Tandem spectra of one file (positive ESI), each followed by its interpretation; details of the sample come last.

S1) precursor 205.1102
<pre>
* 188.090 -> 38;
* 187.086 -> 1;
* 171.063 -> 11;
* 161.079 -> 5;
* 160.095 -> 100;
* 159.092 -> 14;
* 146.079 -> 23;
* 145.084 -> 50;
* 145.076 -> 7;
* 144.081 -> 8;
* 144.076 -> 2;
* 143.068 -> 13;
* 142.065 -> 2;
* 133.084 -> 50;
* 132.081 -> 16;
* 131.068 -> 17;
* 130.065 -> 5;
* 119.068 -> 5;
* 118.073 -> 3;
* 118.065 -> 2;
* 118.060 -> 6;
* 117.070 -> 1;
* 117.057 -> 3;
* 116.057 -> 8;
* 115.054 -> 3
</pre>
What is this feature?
By mass alone: 159.092 C10H11N2+, 144.081 C10H10N+, 132.081 C9H10N+. No formula scored well. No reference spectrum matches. RT 47 s.

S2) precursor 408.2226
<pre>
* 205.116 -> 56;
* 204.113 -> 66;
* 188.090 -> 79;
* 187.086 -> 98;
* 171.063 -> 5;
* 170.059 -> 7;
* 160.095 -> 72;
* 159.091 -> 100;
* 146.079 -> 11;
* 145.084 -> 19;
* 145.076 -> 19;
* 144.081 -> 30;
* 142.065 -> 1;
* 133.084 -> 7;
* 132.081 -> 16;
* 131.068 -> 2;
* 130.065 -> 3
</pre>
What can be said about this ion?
Composition C22H27N6O2+; not identified further. What was isolated is the M+1 isotope of that ion. RT 47 s.

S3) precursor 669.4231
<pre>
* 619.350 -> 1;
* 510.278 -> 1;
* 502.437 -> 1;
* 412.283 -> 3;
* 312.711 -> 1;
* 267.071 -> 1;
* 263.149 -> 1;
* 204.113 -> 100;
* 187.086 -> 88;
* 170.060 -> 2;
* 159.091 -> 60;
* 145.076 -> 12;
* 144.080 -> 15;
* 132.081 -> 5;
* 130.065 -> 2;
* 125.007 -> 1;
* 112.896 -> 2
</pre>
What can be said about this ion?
Tentative composition C37H57N4O7+. RT 48 s.

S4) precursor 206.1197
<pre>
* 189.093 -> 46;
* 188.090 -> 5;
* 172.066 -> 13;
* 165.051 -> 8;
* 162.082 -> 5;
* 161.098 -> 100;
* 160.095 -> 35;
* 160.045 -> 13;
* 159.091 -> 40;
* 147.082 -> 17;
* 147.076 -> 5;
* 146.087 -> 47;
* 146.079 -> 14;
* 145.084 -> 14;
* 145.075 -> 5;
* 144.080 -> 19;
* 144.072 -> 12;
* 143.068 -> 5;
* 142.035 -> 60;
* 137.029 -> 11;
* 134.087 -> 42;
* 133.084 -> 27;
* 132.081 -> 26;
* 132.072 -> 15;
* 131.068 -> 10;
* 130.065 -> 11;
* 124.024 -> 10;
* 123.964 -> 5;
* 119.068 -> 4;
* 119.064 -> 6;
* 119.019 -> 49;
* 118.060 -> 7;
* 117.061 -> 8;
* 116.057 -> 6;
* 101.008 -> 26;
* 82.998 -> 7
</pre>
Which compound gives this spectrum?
Precursor loses NH3 to 189.093, CH3NO to 161.098. No formula scored well. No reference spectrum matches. RT 48 s.

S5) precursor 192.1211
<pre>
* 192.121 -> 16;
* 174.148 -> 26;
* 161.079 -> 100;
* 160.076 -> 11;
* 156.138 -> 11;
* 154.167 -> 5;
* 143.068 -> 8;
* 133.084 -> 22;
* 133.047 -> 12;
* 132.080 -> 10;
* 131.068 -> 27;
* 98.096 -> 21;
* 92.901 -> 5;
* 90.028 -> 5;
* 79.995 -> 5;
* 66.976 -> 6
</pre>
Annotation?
Precursor loses CH5N to 161.079, C3H9N to 133.047. Composition C11H15N2O+; not identified further. What was isolated is the M+1 isotope of that ion. RT 52 s.

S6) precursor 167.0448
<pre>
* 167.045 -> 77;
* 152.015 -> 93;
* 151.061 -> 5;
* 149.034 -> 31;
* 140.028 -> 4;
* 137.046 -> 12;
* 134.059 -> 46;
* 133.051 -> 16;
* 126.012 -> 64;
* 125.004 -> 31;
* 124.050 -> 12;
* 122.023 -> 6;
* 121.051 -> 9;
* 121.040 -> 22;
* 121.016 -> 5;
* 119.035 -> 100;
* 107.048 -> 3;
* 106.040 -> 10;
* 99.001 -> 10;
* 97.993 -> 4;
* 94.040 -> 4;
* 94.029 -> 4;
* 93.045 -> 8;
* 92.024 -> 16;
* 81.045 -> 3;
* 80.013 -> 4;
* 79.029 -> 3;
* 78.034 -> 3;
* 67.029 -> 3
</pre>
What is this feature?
Precursor loses H2O to 149.034, CH2O2 to 121.040. By mass alone: 137.046 C5H5N4O+, 119.035 C5H3N4+, 92.024 C4H2N3+. No formula scored well. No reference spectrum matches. RT 59 s.

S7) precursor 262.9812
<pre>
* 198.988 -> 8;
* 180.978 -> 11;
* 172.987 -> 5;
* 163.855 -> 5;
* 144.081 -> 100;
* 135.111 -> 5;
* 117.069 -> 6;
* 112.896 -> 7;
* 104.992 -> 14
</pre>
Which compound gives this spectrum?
No formula scored well. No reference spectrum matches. RT 63 s.

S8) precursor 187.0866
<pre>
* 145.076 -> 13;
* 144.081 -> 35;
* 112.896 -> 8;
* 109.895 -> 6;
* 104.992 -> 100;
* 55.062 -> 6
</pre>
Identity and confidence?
Precursor loses C2H2O to 145.076, HNCO to 144.081. Likely formula C11H10N2O ([M+H]+, ion C11H11N2O+). Much of the strong signal is not assigned to this ion. RT 70 s.

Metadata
Instrument: Thermo Fusion
Material: metabolite standards
Run type: standard
Method: positive ion mode
Study: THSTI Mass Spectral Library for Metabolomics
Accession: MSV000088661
